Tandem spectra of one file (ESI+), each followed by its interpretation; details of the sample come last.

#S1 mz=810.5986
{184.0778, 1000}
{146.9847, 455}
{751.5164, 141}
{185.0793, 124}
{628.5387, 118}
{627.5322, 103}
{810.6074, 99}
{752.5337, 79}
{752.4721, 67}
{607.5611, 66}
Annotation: Tentative composition C46H85NO8P+. Some main peaks are unassigned, so the spectrum may be mixed. RT 6.5 min.

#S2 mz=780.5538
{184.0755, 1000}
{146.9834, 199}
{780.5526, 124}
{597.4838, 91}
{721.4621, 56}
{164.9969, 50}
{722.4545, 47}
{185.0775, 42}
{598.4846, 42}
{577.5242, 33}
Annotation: Tentative composition C42H80NNaO8P+. Likely class: Glycerophospholipids. RT 6.6 min.
Annotated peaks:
- 146.9834 C4H4O4P+
- 184.0755 C12H10NO+
- 780.5526 C42H80NNaO8P+ (precursor)

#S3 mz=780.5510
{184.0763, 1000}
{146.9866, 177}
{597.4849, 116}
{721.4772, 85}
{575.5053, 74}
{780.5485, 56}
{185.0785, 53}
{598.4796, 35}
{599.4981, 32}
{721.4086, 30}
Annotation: Tentative composition C42H80NNaO8P+. Likely class: Glycerophospholipids. RT 7.2 min.
Annotated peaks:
- 184.0763 C12H10NO+
- 721.4772 C39H71NaO8P+
- 780.5485 C42H80NNaO8P+ (precursor)

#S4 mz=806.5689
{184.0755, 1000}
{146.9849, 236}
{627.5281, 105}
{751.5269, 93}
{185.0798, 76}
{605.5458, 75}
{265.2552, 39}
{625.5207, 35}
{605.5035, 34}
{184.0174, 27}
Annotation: Ion C46H81NO8P+, likely [M+H]+ of C46H80NO8P; structure open. Likely class: Glycerophospholipids. This scan alone may not settle the call. RT 7.4 min.
Annotated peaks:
- 146.9849 C4H4O4P+
- 184.0755 C12H10NO+
- 751.5269 C43H76O8P+

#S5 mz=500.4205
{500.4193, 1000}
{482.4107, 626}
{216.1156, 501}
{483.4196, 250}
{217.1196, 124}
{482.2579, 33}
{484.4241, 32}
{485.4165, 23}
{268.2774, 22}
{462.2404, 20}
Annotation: Losses from the precursor: H2O to 482.4107. Candidate ion formulas, none certain: C31H54N3O2+ (78% of fragment height). If right, neutral C31H53N3O2, [M+H]+. RT 7.4 min.

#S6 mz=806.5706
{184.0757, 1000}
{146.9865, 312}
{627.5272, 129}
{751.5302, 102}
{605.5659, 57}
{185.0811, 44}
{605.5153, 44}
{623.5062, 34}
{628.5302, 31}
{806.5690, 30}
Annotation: Likely the lipid PC 38:6 (C46H80NO8P, [M+H]+). RT 7.4 min.
Annotated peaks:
- 184.0757 C12H10NO+
- 751.5302 C43H76O8P+
- 806.5690 C46H81NO8P+ (precursor)

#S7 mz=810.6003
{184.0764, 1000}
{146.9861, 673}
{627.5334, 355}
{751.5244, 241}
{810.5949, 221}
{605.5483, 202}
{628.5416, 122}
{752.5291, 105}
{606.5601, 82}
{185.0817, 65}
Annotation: Likely the lipid PC 38:4 (C46H84NO8P, [M+H]+). This scan alone may not settle the call. RT 7.5 min.
Annotated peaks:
- 184.0764 C12H10NO+
- 605.5483 C39H73O4+
- 627.5334 C41H71O4+
- 751.5244 C43H76O8P+
- 810.5949 C46H85NO8P+ (precursor)

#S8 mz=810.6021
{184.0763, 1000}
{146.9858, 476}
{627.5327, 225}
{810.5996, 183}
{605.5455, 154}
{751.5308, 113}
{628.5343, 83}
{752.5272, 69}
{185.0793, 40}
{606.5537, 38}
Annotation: Likely the lipid PC 38:4 (C46H84NO8P, [M+H]+). This scan alone may not settle the call. RT 7.6 min.
Annotated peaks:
- 184.0763 C12H10NO+
- 627.5327 C41H71O4+
- 751.5308 C43H76O8P+
- 752.5272 C42H75NO8P+
- 810.5996 C46H85NO8P+ (precursor)

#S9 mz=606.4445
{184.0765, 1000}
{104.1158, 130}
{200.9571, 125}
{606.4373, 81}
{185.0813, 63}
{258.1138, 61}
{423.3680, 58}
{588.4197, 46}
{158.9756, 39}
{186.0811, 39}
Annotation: Ion C32H65NO7P+, likely [M+H]+ of C32H64NO7P; structure open. Likely class: Glycerophospholipids. RT 7.7 min.
Annotated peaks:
- 184.0765 C12H10NO+

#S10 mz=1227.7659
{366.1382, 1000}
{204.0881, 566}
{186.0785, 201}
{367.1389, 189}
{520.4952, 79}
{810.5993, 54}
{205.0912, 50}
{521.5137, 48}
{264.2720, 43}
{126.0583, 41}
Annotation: Tentatively CCCCCCCCCCCCCC=CC(O)C(COC1OC(CO)C(OC2OC(CO)C(OC3OC(CO)C(O)C(O)C3NC(C)=O)C(OC3OC(CO)C(O)C(O)C3O)C2O)C(O)C1O)NC(=O)CCCCCCCCCCCCCCC or a related isomer (C60H110N2O23, [M+H]+). This scan alone may not settle the call. RT 7.9 min.
Annotated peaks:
- 204.0881 C8H14NO5+
- 366.1382 C14H24NO10+

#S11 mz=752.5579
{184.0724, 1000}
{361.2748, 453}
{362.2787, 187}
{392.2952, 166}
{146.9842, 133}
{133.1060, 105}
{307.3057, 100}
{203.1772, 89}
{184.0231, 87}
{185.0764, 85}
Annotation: Ion C43H79NO7P+, likely [M+H]+ of C43H78NO7P; structure open. Likely class: Glycerophospholipids. RT 7.9 min.
Annotated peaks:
- 146.9842 C4H4O4P+
- 184.0724 C5H15NO4P+
- 203.1772 C15H23+
- 361.2748 C23H37O3+

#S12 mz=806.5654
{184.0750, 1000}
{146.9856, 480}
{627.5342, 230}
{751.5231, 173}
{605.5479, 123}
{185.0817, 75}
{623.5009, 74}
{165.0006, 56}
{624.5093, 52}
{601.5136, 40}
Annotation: Ion C46H81NO8P+, likely [M+H]+ of C46H80NO8P; structure open. Likely class: Glycerophospholipids. RT 8.0 min.
Annotated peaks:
- 146.9856 C4H4O4P+
- 185.0817 C9H13O4+
- 605.5479 C39H73O4+
- 627.5342 C41H71O4+
- 751.5231 C43H76O8P+

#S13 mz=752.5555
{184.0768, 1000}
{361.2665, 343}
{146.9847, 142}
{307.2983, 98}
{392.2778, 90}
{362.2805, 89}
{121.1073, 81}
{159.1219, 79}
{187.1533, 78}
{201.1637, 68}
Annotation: Tentative composition C43H79NO7P+. RT 8.1 min.
Annotated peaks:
- 146.9847 C4H4O4P+
- 184.0768 C12H10NO+
- 201.1637 C15H21+
- 307.2983 C21H39O+
- 392.2778 C23H38NO4+

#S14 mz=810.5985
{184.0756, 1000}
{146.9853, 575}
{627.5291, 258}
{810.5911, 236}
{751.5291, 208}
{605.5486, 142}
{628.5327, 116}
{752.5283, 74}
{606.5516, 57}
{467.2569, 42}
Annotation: Likely the lipid PC 38:4 (C46H84NO8P, [M+H]+). This scan alone may not settle the call. RT 8.1 min.
Annotated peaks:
- 146.9853 C4H4O4P+
- 184.0756 C12H10NO+
- 467.2569 C25H40O6P+
- 605.5486 C39H73O4+
- 751.5291 C43H76O8P+
- 752.5283 C42H75NO8P+

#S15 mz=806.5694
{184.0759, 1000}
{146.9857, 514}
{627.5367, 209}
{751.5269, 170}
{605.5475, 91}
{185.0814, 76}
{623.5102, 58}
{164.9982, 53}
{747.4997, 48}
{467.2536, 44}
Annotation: Ion C46H81NO8P+, likely [M+H]+ of C46H80NO8P; structure open. Likely class: Glycerophospholipids. RT 8.3 min.
Annotated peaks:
- 146.9857 C4H4O4P+
- 184.0759 C12H10NO+
- 467.2536 C25H40O6P+
- 627.5367 C41H71O4+
- 747.4997 C43H72O8P+
- 751.5269 C43H76O8P+

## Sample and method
Source given for the study: animalia
Acquired on: maXis
Preparation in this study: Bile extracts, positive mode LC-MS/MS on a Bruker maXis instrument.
Method: positive mode LC-MS/MS, maXis
Material: bile
Dataset: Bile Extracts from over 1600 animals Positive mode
Tags: Bile Acids, Animals, Bile Salts
